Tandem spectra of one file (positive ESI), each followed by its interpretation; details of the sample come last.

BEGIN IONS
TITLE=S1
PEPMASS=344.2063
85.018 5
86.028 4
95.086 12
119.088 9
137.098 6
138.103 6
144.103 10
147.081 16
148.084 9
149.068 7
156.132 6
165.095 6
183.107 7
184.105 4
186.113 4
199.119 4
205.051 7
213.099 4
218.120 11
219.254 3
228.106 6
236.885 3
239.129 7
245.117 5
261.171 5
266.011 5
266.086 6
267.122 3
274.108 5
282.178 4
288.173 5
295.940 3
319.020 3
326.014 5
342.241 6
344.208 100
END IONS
Best ion formula, uncertain: C17H30NO6+. A better scan would help confirm this. RT 2.6 min.

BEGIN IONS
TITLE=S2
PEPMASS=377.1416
104.041 1
117.995 1
132.003 1
140.070 1
151.072 1 C7H12NaO2+
152.069 1
157.019 1
165.055 1 C9H9O3+
174.880 1
185.021 1
188.048 1
199.028 1
209.998 1
217.082 1
221.048 1
237.087 1
250.010 1
255.921 1
259.896 1
261.129 1
278.942 1
293.208 1
301.014 1
302.703 1
304.878 1
315.043 1
315.840 1
318.091 1
319.031 1
319.135 10 C12H24NaO8+ loss of C2H2O2
320.143 3
328.161 1
331.131 1
335.226 1
375.158 1
377.143 100 C14H26NaO10+ precursor
END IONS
Best ion formula, uncertain: C14H26NaO10+. RT 2.0 min.

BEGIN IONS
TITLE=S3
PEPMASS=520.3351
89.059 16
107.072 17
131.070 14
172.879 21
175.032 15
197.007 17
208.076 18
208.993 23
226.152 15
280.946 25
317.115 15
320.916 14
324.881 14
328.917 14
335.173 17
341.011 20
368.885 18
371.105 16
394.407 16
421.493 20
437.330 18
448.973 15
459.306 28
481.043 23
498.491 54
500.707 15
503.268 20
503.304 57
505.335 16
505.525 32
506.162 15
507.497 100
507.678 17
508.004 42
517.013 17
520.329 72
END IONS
Best ion formula, uncertain: C22H50NO12+. A better scan would help confirm this. Some main peaks are unassigned, so the spectrum may be mixed. RT 2.5 min.

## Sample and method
Organism: Homo sapiens
Mass spectrometer: maXis 4G
Preparation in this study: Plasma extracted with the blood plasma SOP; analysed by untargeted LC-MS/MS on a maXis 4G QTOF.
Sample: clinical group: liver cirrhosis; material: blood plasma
Title: Nobel twin study blood plasma
Keywords: blood, serum, twins, NAFLD, Cirrhosis
